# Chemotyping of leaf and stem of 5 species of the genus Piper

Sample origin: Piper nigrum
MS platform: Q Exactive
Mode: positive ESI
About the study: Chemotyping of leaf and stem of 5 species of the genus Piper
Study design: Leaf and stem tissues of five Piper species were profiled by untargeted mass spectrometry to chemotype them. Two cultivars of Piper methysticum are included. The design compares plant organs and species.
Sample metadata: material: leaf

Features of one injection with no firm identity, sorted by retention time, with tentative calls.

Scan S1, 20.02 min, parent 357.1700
90.9772 = 3.7
151.0756 = 8.5 C9H11O2+
165.0911 = 4.3 C10H13O2+ loss of C11H12O3
189.0908 = 3.0 C12H13O2+ loss of C9H12O3
193.0861 = 3.0 C11H13O3+ loss of C10H12O2
215.1062 = 3.7 C14H15O2+ loss of C7H10O3
220.9342 = 2.9
223.1112 = 2.7
227.1062 = 2.6 C15H15O2+ loss of C6H10O3
240.1152 = 2.9
241.0860 = 9.4 C15H13O3+ loss of C6H12O2
255.1014 = 5.4 C16H15O3+ loss of C5H10O2
255.1380 = 9.1 C17H19O2+ loss of C4H6O3
256.1082 = 2.6
266.1298 = 2.3
268.1094 = 3.0
269.1531 = 3.1
270.0887 = 7.0 C16H14O4+•
271.0972 = 3.9 C16H15O4+ loss of C5H10O
283.0968 = 29.8 C17H15O4+ loss of C4H10O
283.1320 = 2.5
284.1046 = 9.8 C17H16O4+•
288.9212 = 2.7
294.1249 = 4.3
297.1480 = 10.1
310.1191 = 5.1
325.1436 = 44.8 C20H21O4+ loss of CH4O
357.1697 = 100.0 precursor
Interpretation: Likely formula C21H24O5 ([M+H]+, ion C21H25O5+).
Candidates for C21H24O5 [M+H]+, with the chance of each: C=CCC1(OC)C=C2C(=CC1=O)OC(c1ccc(OC)c(OC)c1)C2C: 0.33; COC(=O)C1=Cc2cc(OC)cc(OC)c2C2=C(C1)C(=O)CC(C)(C)C2: 0.03; other: 0.64

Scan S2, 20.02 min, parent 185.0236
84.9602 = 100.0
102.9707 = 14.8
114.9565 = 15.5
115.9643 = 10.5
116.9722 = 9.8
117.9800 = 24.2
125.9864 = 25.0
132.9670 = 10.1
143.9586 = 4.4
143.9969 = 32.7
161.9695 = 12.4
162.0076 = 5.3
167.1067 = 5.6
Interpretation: Reads as inorganic or metal-containing ion.

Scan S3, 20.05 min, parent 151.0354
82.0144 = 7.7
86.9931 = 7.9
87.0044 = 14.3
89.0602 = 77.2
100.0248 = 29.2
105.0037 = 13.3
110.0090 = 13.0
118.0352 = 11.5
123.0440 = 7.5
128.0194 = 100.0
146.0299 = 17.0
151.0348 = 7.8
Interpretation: Probably not a sample metabolite as such: magnesium adduct ion, MgC5H7N2O2+.

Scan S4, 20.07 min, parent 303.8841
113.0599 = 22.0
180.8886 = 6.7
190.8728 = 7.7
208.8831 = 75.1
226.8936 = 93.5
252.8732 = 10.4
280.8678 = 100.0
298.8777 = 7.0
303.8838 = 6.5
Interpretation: Reads as inorganic or metal-containing ion.

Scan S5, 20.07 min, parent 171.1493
72.0451 = 26.5 C3H6NO+ loss of C6H13N
83.0862 = 7.6 C6H11+ loss of C3H8N2O
88.9531 = 40.5
89.0715 = 55.9 C3H9N2O+ loss of C6H10
97.0080 = 5.1
106.9636 = 6.7
120.0236 = 3.0
128.9508 = 2.7
129.9538 = 3.1
130.0082 = 9.5
148.0187 = 12.7
171.1493 = 100.0 precursor
Interpretation: Tentatively 3-Cyclohexyl-1,1-dimethylurea, CN(C)C(=O)NC1CCCCC1 (C9H18N2O, [M+H]+).
Candidates for C9H18N2O [M+H]+, with the chance of each: 3-Cyclohexyl-1,1-dimethylurea, CN(C)C(=O)NC1CCCCC1: 0.52; other: 0.48

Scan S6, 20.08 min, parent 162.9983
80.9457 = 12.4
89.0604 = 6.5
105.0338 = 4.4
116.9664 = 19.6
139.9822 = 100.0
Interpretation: Reads as inorganic or metal-containing ion.

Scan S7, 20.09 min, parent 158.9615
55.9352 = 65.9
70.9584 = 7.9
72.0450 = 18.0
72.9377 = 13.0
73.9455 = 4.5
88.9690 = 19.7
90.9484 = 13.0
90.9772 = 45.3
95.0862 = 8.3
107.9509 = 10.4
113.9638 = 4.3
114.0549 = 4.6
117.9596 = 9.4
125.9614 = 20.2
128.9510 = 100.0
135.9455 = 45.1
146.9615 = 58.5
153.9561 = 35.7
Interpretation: Reads as inorganic or metal-containing ion.

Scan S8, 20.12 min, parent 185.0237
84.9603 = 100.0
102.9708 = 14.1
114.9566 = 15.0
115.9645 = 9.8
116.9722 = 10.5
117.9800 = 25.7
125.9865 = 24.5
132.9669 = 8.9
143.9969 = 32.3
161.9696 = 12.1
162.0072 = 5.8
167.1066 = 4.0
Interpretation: Reads as inorganic or metal-containing ion.

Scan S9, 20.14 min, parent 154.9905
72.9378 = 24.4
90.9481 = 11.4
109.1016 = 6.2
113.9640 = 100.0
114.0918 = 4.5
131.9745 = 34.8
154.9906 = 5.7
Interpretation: Reads as inorganic or metal-containing ion.

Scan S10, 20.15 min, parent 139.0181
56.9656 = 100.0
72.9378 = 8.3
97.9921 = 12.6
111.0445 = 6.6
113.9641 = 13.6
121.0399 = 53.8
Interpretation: Probably not a sample metabolite as such: calcium adduct ion, CaC4H7N2O+.

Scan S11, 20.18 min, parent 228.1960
67.0549 = 14.5 C5H7+ loss of C8H19NO2
69.0706 = 14.8 C5H9+ loss of C8H17NO2
81.0704 = 27.8 C6H9+ loss of C7H17NO2
83.0861 = 33.1 C6H11+ loss of C7H15NO2
95.0861 = 66.4 C7H11+ loss of C6H15NO2
97.1017 = 28.3 C7H13+ loss of C6H13NO2
105.9352 = 14.5
109.1016 = 55.3 C8H13+ loss of C5H13NO2
111.0808 = 13.8 C7H11O+ loss of C6H15NO
116.9520 = 10.9
117.9599 = 11.0
119.0858 = 15.3 C9H11+ loss of C4H15NO2
119.9754 = 23.4
128.9511 = 44.2
133.1015 = 26.6 C10H13+ loss of C3H13NO2
135.9458 = 11.9
145.9546 = 16.7
146.9615 = 23.7
151.1479 = 14.4 C11H19+ loss of C2H7NO2
163.9405 = 100.0
163.9648 = 65.8
175.1483 = 92.5 C13H19+ loss of 2 H2O + NH3
181.9510 = 64.8
186.9562 = 52.3
193.1588 = 37.5 C13H21O+ loss of H2O + NH3
204.9676 = 16.0
211.1694 = 15.6 C13H23O2+ loss of NH3
228.1962 = 21.5 precursor
Interpretation: Ion formula C13H26NO2+; adduct and structure open. This scan alone may not settle the call.

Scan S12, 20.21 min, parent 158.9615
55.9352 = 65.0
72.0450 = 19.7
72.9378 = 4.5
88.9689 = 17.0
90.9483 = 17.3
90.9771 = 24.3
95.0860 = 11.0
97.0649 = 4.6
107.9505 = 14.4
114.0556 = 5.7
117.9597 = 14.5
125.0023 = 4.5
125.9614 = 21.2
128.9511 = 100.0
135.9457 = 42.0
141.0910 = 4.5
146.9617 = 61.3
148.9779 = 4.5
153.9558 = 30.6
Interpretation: Reads as inorganic or metal-containing ion.

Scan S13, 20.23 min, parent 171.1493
72.0451 = 30.0 C3H6NO+ loss of C6H13N
83.0861 = 10.3 C6H11+ loss of C3H8N2O
88.9532 = 43.1
89.0715 = 61.8 C3H9N2O+ loss of C6H10
97.0080 = 4.4
106.9635 = 5.8
130.0081 = 9.4
148.0185 = 14.1
171.1494 = 100.0 precursor
Interpretation: Tentatively 3-Cyclohexyl-1,1-dimethylurea, CN(C)C(=O)NC1CCCCC1 (C9H18N2O, [M+H]+).
Candidates for C9H18N2O [M+H]+, with the chance of each: 3-Cyclohexyl-1,1-dimethylurea, CN(C)C(=O)NC1CCCCC1: 0.52; other: 0.48

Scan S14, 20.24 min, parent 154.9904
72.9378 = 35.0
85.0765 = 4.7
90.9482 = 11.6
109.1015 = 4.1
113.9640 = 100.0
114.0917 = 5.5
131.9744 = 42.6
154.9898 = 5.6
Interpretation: Reads as inorganic or metal-containing ion.

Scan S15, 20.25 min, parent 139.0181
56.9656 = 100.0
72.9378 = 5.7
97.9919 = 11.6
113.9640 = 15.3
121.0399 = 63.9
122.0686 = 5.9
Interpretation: Probably not a sample metabolite as such: calcium adduct ion, CaC4H7N2O+.

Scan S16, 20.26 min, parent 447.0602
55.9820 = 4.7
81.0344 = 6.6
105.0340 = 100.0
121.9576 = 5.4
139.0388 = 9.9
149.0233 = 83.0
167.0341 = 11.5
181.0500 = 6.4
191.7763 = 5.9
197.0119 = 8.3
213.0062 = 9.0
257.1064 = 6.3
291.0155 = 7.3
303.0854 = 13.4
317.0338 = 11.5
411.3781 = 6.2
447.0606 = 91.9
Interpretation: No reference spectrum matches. No formula scored well. Small ions: 149.0233 C8H5O3+, 139.0388 C7H7O3+.

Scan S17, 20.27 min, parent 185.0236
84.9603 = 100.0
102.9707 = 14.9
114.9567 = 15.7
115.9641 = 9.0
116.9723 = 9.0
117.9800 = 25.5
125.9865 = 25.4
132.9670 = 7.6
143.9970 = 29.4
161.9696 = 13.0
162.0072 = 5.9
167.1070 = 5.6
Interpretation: Reads as inorganic or metal-containing ion.

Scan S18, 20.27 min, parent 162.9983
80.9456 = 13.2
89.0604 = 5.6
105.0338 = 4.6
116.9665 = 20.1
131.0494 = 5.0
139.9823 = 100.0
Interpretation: Reads as inorganic or metal-containing ion.

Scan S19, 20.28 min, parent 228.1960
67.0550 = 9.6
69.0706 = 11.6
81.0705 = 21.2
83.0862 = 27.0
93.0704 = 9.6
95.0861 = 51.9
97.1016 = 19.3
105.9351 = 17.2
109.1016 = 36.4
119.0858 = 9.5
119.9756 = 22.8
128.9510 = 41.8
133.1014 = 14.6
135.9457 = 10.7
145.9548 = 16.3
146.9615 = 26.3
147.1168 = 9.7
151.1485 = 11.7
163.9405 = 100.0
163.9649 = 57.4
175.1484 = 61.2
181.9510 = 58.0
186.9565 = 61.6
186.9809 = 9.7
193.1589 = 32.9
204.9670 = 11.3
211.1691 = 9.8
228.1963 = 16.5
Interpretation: Ion formula probably C13H26NO2+. Some main peaks are unassigned, so the spectrum may be mixed.
